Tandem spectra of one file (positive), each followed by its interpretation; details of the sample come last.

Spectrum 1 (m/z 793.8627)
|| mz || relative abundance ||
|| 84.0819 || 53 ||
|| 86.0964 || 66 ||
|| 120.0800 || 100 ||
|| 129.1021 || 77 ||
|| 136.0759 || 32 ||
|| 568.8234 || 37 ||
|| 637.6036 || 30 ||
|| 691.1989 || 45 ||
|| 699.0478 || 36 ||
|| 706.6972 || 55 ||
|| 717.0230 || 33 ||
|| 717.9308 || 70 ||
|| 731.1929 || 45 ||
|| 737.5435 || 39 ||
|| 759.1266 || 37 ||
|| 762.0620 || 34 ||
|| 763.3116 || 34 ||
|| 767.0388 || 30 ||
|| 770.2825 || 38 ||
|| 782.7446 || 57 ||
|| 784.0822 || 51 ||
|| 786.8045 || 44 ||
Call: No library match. No formula scored well. The spectrum may be mixed. Eluted at 565 s. CE 15.

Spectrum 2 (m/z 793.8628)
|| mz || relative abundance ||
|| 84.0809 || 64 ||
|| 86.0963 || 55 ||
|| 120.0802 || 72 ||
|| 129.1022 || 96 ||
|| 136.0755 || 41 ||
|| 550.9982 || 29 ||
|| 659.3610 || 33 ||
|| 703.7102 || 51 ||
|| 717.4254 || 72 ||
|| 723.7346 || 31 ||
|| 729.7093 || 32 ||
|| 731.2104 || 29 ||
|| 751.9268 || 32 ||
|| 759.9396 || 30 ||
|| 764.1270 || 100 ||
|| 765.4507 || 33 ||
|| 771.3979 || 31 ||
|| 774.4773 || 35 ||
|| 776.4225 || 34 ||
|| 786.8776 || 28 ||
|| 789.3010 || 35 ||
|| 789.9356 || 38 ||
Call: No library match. No formula scored well. The spectrum may be mixed. Eluted at 547 s. CE 15.

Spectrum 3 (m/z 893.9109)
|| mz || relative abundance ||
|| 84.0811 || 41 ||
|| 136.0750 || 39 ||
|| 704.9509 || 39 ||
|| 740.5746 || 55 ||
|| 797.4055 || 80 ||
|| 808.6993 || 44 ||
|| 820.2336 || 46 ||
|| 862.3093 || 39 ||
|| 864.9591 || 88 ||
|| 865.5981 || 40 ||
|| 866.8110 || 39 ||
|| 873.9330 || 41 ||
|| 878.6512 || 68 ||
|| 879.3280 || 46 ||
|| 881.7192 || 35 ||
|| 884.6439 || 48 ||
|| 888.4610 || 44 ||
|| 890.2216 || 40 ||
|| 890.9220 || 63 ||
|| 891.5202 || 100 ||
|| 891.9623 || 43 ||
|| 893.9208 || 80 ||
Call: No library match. No formula scored well. The spectrum may be mixed. Eluted at 574 s. CE 15.

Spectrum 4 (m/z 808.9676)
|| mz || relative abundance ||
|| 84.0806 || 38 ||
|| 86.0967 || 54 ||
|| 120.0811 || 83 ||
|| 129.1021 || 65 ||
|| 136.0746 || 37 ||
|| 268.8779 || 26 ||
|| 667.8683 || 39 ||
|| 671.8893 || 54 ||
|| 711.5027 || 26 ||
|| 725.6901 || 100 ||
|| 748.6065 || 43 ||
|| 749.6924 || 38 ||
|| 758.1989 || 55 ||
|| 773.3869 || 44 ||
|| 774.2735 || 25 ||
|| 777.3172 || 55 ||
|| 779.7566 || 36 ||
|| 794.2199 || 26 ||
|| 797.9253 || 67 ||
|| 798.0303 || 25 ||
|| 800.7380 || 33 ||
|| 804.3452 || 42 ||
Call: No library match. No formula scored well. The spectrum may be mixed. Eluted at 513 s. CE 15.

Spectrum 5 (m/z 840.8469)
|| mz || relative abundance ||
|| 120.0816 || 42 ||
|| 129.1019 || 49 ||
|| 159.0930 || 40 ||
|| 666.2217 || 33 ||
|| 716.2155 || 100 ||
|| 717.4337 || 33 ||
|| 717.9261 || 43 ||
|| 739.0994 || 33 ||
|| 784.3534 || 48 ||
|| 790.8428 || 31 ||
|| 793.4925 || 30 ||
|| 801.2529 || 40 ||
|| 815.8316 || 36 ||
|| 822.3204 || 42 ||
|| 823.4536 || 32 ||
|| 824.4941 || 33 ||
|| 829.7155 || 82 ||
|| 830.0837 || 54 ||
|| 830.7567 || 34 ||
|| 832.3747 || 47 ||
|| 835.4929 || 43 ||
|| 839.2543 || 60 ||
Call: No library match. No formula scored well. The spectrum may be mixed. Eluted at 567 s. CE 15.

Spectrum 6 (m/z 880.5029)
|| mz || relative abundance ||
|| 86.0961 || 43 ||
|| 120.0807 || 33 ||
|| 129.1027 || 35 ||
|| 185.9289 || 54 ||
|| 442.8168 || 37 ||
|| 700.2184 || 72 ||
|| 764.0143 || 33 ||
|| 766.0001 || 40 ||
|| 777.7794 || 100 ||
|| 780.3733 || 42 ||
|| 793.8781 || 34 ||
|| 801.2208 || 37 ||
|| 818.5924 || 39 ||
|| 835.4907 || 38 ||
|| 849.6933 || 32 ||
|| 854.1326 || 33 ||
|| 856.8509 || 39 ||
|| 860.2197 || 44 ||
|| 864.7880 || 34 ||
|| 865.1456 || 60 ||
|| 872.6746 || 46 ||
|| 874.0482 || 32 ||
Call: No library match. No formula scored well. The spectrum may be mixed. Eluted at 536 s. CE 15.

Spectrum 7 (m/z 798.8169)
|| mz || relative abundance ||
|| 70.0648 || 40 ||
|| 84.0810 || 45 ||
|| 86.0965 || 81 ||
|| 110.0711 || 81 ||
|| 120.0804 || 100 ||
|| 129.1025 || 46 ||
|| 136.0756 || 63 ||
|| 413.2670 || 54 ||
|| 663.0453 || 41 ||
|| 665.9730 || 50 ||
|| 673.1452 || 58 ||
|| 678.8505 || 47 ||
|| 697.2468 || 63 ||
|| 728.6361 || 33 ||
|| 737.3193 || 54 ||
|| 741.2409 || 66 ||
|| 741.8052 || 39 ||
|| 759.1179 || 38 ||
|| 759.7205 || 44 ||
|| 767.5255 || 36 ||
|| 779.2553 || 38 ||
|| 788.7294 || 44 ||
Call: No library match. No formula scored well. The spectrum may be mixed. Eluted at 513 s. CE 15.

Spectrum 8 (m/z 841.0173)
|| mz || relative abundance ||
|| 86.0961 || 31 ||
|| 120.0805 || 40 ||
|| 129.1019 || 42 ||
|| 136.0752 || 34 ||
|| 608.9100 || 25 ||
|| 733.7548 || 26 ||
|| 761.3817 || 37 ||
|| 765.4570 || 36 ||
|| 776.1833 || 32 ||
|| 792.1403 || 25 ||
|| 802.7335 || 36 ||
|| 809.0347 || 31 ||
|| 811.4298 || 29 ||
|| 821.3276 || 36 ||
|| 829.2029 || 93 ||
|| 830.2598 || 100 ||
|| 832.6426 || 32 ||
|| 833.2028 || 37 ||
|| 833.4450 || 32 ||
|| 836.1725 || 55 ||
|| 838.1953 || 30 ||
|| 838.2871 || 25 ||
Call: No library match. No formula scored well. The spectrum may be mixed. Eluted at 581 s. CE 15.

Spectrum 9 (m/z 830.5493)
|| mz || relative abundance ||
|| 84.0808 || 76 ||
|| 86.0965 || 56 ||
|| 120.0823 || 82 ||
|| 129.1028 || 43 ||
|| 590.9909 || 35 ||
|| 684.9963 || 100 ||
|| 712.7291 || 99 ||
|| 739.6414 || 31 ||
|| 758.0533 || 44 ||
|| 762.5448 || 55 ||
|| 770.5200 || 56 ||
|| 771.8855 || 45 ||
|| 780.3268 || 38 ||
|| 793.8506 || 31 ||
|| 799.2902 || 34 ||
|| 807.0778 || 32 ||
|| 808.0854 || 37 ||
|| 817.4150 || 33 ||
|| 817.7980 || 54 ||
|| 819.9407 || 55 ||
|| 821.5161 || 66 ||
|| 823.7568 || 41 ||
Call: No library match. No formula scored well. Neutral losses: C2H4O2 to 770.5200. The spectrum may be mixed. Eluted at 543 s. CE 15.

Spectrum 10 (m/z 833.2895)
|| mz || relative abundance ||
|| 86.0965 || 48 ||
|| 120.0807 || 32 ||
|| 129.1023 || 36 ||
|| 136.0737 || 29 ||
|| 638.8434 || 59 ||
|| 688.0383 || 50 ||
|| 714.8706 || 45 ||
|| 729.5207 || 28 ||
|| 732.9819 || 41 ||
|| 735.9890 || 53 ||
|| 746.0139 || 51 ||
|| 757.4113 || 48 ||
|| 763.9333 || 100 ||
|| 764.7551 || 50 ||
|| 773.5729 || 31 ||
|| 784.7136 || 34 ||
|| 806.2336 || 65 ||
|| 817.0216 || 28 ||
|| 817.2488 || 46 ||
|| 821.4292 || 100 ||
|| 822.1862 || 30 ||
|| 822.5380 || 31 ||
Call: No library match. No formula scored well. The spectrum may be mixed. Eluted at 530 s. CE 15.

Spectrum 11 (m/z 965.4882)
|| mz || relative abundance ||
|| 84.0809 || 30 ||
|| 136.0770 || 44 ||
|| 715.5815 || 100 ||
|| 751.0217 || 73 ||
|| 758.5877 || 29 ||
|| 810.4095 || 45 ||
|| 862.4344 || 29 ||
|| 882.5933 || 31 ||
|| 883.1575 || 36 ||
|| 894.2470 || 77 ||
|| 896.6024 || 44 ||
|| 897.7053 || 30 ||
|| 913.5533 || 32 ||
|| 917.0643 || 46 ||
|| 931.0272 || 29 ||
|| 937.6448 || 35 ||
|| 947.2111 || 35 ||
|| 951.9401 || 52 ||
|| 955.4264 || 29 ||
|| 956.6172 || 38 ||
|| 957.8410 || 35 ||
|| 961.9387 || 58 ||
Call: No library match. No formula scored well. The spectrum may be mixed. Eluted at 571 s. CE 15.

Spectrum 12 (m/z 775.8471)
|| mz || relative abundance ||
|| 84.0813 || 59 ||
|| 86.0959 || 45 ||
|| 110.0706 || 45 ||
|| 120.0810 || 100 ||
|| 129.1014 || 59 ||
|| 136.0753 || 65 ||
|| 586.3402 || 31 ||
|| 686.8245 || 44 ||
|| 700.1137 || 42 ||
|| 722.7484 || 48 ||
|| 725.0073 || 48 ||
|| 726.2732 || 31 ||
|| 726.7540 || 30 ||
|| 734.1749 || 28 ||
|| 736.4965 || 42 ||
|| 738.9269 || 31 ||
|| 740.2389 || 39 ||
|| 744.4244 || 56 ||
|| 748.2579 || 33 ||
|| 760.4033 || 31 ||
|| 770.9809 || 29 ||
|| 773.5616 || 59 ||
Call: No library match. No formula scored well. The spectrum may be mixed. Eluted at 509 s. CE 15.

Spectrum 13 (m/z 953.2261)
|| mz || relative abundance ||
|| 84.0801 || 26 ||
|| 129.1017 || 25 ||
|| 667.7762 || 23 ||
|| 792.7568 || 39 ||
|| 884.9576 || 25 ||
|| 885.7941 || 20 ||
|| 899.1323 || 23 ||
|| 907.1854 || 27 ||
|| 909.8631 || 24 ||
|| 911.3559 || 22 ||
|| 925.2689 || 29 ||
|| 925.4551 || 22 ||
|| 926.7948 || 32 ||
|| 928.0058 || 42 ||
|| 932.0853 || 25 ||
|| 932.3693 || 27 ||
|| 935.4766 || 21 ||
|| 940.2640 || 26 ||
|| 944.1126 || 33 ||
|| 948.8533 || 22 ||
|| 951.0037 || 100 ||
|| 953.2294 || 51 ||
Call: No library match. No formula scored well. The spectrum may be mixed. Eluted at 579 s. CE 15.

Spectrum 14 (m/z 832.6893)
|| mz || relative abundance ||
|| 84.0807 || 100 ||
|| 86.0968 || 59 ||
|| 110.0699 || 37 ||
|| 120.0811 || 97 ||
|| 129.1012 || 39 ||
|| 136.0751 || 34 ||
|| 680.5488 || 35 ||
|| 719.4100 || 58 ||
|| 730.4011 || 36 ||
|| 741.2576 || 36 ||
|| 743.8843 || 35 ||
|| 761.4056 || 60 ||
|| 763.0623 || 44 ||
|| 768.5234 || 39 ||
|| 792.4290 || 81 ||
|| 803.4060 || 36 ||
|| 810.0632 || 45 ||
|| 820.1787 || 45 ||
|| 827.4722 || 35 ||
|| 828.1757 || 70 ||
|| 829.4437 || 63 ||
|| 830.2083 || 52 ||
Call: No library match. No formula scored well. The spectrum may be mixed. Eluted at 526 s. CE 15.

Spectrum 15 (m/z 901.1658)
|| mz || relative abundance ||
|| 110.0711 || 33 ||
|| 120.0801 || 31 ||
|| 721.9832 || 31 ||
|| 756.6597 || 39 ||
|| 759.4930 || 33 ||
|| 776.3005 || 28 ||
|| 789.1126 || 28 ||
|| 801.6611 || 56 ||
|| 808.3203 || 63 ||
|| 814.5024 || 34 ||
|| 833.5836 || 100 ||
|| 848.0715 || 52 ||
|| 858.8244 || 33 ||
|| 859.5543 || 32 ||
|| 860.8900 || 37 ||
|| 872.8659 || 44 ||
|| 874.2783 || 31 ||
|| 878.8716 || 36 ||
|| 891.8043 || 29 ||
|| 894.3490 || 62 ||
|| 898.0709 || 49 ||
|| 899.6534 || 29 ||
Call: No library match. No formula scored well. The spectrum may be mixed. Eluted at 565 s. CE 15.

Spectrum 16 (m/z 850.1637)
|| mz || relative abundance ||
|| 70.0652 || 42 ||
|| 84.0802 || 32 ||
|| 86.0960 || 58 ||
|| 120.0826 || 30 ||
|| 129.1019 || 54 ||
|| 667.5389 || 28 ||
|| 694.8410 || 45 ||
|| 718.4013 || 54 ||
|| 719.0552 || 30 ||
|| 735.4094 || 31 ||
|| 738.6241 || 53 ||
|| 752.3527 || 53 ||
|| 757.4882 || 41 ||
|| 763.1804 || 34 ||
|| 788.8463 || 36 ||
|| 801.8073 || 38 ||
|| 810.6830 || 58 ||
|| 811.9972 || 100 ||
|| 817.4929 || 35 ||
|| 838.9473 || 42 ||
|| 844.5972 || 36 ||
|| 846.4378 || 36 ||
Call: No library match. No formula scored well. The spectrum may be mixed. Eluted at 539 s. CE 15.

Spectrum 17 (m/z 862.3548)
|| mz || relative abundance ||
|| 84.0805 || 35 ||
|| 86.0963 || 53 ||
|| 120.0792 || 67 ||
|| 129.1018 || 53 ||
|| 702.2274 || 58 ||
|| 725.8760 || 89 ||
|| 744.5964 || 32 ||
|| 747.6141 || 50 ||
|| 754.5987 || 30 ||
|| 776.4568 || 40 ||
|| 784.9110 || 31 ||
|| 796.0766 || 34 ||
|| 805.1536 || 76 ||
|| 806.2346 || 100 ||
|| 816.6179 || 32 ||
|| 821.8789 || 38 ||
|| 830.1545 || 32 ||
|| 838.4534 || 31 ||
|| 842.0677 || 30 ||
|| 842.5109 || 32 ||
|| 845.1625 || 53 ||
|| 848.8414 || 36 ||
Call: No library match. No formula scored well. The spectrum may be mixed. Eluted at 516 s. CE 15.

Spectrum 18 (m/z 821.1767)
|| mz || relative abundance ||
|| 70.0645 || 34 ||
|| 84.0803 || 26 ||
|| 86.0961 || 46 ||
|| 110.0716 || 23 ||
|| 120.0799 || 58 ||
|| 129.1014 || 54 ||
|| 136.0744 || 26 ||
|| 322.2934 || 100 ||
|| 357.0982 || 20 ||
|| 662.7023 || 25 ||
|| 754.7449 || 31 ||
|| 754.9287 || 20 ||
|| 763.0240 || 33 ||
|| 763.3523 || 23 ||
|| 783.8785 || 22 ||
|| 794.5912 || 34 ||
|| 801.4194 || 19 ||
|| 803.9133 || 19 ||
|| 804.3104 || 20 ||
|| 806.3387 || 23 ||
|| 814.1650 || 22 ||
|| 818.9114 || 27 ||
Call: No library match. No formula scored well. The spectrum may be mixed. Eluted at 510 s. CE 15.

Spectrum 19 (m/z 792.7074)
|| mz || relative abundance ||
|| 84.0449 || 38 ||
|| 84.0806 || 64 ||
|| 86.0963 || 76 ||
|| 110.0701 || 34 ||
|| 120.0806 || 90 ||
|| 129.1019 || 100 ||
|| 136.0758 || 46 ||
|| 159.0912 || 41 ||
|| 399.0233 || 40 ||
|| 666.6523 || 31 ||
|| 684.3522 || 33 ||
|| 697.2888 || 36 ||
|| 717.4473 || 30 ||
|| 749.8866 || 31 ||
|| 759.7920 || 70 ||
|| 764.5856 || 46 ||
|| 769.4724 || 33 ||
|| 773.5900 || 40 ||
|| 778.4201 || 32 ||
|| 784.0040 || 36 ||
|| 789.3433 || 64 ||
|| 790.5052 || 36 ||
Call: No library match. No formula scored well. The spectrum may be mixed. Eluted at 508 s. CE 15.

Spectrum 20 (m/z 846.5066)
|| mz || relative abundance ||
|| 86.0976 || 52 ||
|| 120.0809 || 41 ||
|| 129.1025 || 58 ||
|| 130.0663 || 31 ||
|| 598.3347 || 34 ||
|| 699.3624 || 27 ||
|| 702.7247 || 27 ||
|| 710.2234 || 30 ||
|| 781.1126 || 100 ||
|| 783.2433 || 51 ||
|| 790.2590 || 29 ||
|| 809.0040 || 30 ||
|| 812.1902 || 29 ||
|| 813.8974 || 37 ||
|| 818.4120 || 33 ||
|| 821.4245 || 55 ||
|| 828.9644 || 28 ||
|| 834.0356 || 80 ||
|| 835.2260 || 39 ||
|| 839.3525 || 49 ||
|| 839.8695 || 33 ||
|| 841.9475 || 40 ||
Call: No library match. No formula scored well. The spectrum may be mixed. Eluted at 562 s. CE 15.

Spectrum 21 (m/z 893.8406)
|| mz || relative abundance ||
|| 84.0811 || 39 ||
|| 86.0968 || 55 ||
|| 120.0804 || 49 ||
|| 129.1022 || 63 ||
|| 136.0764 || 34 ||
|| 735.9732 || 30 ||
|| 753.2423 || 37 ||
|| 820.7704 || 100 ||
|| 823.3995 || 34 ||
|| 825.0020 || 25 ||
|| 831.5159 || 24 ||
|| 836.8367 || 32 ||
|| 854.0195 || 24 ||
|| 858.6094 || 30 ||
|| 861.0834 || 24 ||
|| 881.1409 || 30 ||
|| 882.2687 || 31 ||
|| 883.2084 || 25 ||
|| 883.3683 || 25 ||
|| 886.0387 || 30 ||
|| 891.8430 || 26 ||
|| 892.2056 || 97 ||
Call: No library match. No formula scored well. The spectrum may be mixed. Eluted at 526 s. CE 15.

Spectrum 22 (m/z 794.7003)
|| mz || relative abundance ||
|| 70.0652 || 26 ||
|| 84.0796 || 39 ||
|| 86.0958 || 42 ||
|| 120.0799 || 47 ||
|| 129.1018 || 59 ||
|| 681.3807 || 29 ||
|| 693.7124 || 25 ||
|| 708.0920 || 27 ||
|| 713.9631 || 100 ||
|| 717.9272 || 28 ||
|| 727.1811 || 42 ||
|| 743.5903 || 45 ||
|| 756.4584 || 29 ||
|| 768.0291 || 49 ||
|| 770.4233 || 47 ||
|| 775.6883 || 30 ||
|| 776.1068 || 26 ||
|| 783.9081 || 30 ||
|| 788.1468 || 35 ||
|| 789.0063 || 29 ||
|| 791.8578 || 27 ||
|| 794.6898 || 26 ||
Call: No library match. No formula scored well. The spectrum may be mixed. Eluted at 554 s. CE 15.

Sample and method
Instrument: Waters SYNAPT G2-S
